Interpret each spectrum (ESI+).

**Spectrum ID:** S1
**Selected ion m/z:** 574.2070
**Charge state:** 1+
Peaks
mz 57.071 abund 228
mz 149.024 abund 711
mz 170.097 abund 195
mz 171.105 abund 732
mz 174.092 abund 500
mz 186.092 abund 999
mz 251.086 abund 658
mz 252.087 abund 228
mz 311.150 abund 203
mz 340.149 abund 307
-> By mass alone: 57.071 C4H9+. Eluted at 1970 s.

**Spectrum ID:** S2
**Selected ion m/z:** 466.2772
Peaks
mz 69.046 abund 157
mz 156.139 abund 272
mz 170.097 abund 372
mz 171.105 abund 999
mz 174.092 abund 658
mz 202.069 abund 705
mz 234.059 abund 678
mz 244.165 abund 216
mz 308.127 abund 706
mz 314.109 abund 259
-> By mass alone: 69.046 C3H5N2+. Eluted at 1970 s.

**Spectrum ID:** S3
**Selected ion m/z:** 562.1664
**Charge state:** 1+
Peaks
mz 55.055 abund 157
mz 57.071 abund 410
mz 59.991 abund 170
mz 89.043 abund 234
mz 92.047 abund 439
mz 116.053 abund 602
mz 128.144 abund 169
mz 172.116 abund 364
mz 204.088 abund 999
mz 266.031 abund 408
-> By mass alone: 128.144 C8H18N+, 57.071 C4H9+, 55.055 C4H7+. Eluted at 1970 s.

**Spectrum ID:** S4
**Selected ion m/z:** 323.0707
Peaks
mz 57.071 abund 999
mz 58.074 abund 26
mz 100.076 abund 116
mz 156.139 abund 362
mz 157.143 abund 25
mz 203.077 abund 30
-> By mass alone: 100.076 C5H10NO+, 57.071 C4H9+. Eluted at 1970 s.

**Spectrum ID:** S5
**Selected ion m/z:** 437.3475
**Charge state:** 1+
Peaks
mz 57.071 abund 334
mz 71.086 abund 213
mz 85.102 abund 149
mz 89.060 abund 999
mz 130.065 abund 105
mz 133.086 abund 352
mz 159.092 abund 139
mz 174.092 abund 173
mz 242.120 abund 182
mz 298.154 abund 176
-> By mass alone: 159.092 C10H11N2+, 130.065 C9H8N+, 89.060 C4H9O2+, 85.102 C6H13+, 71.086 C5H11+, 57.071 C4H9+. Possible markers: 89.060 (polyethylene glycol unit). Tentative formulas, best first: C23H49O7+ 0.44. Eluted at 1970 s.

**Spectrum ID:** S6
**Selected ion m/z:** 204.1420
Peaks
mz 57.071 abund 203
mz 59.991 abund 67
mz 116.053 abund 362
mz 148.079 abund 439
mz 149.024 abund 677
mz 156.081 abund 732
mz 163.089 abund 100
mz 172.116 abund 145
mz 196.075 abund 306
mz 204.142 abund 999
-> Ion formula probably C10H22NOS+. This spectrum alone may not be enough to confirm it. Eluted at 1970 s.

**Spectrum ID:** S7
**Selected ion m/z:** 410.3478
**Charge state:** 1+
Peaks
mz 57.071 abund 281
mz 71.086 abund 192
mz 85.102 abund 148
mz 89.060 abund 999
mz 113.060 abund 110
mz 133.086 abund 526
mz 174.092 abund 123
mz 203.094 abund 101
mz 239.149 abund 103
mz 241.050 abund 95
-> Ion formula probably C21H48NO6+. Estimated probability 0.57. Eluted at 1971 s.
Fragment ions: m/z 239.149 C10H23O6+; m/z 113.060 C6H9O2+; m/z 85.102 C6H13+; m/z 71.086 C5H11+; m/z 57.071 C4H9+
Candidates for C21H44O6 [M+NH4]+, with the chance of each: 2-[2-[2-[2-(2-undecoxyethoxy)ethoxy]ethoxy]ethoxy]ethanol, CCCCCCCCCCCOCCOCCOCCOCCOCCO, p=0.38; CCCCCCC(C)CCCOCCOCCOCCOCCOCCO, p=0.04; none of these, p=0.58

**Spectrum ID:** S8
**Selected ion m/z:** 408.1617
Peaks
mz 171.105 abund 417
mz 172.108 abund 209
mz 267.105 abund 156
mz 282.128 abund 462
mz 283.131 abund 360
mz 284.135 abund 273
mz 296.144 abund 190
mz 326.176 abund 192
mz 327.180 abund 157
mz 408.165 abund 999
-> Unknown. Eluted at 1971 s.

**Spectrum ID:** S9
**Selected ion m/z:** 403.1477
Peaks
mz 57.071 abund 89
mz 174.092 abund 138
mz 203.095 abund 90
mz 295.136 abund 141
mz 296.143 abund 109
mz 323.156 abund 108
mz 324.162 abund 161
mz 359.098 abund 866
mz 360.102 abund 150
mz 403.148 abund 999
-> Ion formula probably C24H23N2O2S+. Estimated probability 0.54. Eluted at 1971 s.
Fragment ions: m/z 403.148 C24H23N2O2S+ precursor; m/z 359.098 C22H17NO2S+•; m/z 323.156 C23H19N2+; m/z 203.095 C12H13NO2+•; m/z 57.071 C4H9+

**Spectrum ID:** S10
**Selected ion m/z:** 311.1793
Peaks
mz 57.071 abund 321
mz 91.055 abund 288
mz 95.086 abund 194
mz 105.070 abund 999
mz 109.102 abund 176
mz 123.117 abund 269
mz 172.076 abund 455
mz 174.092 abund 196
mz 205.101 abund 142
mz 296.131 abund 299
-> By mass alone: 123.117 C9H15+, 109.102 C8H13+, 105.070 C8H9+, 95.086 C7H11+, 91.055 C7H7+, 57.071 C4H9+. Possible markers: 91.055 (benzyl or tropylium). Tentative formulas, best first: C16H27N2O2S+ 0.36. Eluted at 1971 s.

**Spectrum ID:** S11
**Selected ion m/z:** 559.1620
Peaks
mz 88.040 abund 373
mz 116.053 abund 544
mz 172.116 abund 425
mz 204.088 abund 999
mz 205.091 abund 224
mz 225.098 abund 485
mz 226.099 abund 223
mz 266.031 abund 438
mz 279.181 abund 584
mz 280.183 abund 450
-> By mass alone: 88.040 C3H6NO2+. Eluted at 1972 s.

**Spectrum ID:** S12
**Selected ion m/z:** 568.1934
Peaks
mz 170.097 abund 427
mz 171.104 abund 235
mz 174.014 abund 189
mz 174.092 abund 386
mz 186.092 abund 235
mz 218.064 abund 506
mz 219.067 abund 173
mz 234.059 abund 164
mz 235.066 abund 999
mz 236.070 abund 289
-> Not annotated. Eluted at 1972 s.

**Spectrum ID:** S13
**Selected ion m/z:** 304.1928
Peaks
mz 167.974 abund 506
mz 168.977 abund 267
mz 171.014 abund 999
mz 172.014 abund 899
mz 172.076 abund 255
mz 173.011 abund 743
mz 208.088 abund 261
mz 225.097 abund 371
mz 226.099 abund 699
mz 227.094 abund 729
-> No confident match or formula. Eluted at 1972 s.

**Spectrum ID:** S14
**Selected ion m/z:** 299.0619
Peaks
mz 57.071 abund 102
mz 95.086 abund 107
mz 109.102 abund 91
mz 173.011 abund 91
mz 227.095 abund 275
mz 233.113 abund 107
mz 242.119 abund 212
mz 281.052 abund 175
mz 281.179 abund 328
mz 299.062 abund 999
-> Losses from the precursor: H2O to 281.052. By mass alone: 95.086 C7H11+, 57.071 C4H9+. Eluted at 1973 s.

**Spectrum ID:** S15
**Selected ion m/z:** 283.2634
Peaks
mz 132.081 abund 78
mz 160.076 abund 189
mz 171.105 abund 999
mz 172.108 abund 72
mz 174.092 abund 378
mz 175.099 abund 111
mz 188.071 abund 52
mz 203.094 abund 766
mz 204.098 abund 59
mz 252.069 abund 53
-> Ion formula probably C18H35O2+. Much of the strong signal is not assigned to this ion. Eluted at 1973 s.

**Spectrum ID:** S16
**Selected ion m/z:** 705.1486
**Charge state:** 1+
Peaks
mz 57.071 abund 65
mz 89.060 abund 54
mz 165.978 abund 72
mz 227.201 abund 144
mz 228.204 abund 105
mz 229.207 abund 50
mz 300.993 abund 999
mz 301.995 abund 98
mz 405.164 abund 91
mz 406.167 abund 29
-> By mass alone: 89.060 C4H9O2+, 57.071 C4H9+. Eluted at 1973 s.

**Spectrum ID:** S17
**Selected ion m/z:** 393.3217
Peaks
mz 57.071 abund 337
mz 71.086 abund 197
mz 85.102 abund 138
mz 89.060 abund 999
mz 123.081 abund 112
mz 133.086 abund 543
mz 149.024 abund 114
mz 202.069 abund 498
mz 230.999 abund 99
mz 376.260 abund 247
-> Ion C21H45O6+, likely [M+H]+ of C21H44O6; structure open. Class: Organooxygen compounds. Estimated probability 0.81. Eluted at 1974 s.
Fragment ions: m/z 123.081 C8H11O+; m/z 85.102 C6H13+; m/z 71.086 C5H11+; m/z 57.071 C4H9+
Candidates for C21H44O6 [M+H]+, with the chance of each: 2-[2-[2-[2-(2-undecoxyethoxy)ethoxy]ethoxy]ethoxy]ethanol, CCCCCCCCCCCOCCOCCOCCOCCOCCO, p=0.37; CCCCCCCCCC(C)OCCOCCOCCOCCOCCO, p=0.07; CCCCCCCC(C)CCOCCOCCOCCOCCOCCO, p=0.05; CCCCCCCCC(C)COCCOCCOCCOCCOCCO, p=0.04; none of these, p=0.47

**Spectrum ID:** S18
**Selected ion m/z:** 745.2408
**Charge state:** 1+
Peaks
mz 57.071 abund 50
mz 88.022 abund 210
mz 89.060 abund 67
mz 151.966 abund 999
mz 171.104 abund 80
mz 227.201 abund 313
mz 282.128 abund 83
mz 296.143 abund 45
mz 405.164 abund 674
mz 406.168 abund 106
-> By mass alone: 89.060 C4H9O2+, 57.071 C4H9+. Eluted at 1974 s.

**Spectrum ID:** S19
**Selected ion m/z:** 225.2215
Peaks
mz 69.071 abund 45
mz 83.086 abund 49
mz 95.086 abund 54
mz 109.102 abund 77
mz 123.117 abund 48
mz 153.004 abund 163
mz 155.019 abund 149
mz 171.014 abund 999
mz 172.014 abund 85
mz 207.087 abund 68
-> Ion C15H29O+, likely [M+H]+ of C15H28O; structure open. Much of the strong signal is not assigned to this ion. Eluted at 1974 s.

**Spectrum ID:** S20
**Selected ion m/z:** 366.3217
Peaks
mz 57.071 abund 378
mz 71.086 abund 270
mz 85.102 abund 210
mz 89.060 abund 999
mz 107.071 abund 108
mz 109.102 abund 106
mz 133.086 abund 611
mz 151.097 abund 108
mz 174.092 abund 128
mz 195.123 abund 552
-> Tentatively 2-[2-[2-(2-undecoxyethoxy)ethoxy]ethoxy]ethanol, CCCCCCCCCCCOCCOCCOCCOCCO or a related isomer (C19H40O5, [M+NH4]+). Class: Organooxygen compounds. Estimated probability 0.52. Eluted at 1974 s.
Fragment ions: m/z 195.123 C8H19O5+; m/z 151.097 C6H15O4+; m/z 109.102 C8H13+; m/z 107.071 C4H11O3+; m/z 85.102 C6H13+; m/z 71.086 C5H11+; m/z 57.071 C4H9+
Candidates for C19H40O5 [M+NH4]+, with the chance of each: 2-[2-[2-(2-undecoxyethoxy)ethoxy]ethoxy]ethanol, CCCCCCCCCCCOCCOCCOCCOCCO, p=0.29; 2-[2-[2-[2-(9-methyldecoxy)ethoxy]ethoxy]ethoxy]ethanol, CC(C)CCCCCCCCOCCOCCOCCOCCO, p=0.04; none of these, p=0.67

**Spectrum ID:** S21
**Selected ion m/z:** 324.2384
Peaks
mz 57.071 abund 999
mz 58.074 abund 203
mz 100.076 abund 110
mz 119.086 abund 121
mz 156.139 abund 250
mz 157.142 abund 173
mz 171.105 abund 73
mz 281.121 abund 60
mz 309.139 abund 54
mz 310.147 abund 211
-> Ion formula probably C15H34NO6+. Estimated probability 0.54. Eluted at 1974 s.
Fragment ions: m/z 156.139 C9H18NO+; m/z 119.086 C9H11+; m/z 57.071 C4H9+

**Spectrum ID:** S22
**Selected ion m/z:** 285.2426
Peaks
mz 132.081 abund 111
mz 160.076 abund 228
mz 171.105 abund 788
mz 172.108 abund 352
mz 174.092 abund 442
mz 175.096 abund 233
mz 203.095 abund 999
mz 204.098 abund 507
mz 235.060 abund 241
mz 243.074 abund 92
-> Ion formula probably C17H33O3+. Much of the strong signal is not assigned to this ion. Eluted at 1975 s.

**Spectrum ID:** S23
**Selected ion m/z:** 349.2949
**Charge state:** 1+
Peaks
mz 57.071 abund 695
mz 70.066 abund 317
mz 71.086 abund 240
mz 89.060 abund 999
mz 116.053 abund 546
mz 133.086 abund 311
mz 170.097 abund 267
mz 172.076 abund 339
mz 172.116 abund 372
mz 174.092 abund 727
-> By mass alone: 133.086 C6H13O3+, 89.060 C4H9O2+, 71.086 C5H11+, 70.066 C4H8N+, 57.071 C4H9+. Possible markers: 133.086 (polyethylene glycol unit), 89.060 (polyethylene glycol unit), 70.066 (proline immonium). Eluted at 1976 s.

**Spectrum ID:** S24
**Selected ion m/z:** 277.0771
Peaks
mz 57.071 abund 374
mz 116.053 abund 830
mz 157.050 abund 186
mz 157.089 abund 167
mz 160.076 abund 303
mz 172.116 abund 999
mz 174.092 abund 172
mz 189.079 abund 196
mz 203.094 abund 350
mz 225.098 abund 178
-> By mass alone: 57.071 C4H9+. Tentative formulas, best first: C11H18ClN2O2S+ 0.09. Eluted at 1976 s.

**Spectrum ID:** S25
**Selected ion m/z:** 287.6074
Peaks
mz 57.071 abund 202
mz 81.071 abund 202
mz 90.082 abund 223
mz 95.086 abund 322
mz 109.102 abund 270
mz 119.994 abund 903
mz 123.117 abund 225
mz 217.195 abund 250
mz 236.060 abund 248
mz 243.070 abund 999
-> By mass alone: 81.071 C6H9+, 57.071 C4H9+. Eluted at 1976 s.

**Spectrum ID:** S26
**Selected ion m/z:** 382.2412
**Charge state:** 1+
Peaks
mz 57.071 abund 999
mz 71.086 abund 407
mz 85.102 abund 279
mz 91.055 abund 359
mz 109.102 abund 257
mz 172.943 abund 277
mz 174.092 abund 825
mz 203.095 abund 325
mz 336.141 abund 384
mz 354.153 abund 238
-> Ion formula probably C21H36NO3S+. Estimated probability 0.72. Eluted at 1977 s.
Fragment ions: m/z 203.095 C12H13NO2+•; m/z 109.102 C8H13+; m/z 91.055 C7H7+; m/z 85.102 C6H13+; m/z 71.086 C5H11+; m/z 57.071 C4H9+

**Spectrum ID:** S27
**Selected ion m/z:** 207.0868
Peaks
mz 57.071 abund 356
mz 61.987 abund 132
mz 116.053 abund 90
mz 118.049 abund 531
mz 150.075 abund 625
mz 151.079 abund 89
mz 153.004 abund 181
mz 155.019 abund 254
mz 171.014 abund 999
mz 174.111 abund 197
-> By mass alone: 57.071 C4H9+. Eluted at 1977 s.

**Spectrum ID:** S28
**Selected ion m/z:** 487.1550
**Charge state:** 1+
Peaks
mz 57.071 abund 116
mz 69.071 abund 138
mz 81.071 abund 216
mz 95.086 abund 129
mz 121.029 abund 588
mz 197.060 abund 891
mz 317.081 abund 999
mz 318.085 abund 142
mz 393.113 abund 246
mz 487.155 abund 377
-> By mass alone: 95.086 C7H11+, 81.071 C6H9+, 69.071 C5H9+, 57.071 C4H9+. Eluted at 1977 s.

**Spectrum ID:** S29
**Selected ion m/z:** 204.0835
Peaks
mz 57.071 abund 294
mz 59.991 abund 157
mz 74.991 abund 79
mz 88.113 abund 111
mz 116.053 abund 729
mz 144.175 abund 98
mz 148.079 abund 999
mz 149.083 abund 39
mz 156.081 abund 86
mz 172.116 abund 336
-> By mass alone: 156.081 C11H10N+. Eluted at 1978 s.

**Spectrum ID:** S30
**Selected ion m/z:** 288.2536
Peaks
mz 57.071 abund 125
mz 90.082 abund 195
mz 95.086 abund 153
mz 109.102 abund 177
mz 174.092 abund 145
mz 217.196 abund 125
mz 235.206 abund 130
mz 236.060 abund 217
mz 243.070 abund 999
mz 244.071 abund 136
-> Ion formula probably C16H34NO3+. Much of the strong signal is not assigned to this ion. Eluted at 1978 s.

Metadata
Source given for the study: environmental samples
Study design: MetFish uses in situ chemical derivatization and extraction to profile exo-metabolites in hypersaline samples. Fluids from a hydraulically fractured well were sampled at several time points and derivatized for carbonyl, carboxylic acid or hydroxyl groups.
Method: amino acid targeted analysis
Material: fracking fluid
Title: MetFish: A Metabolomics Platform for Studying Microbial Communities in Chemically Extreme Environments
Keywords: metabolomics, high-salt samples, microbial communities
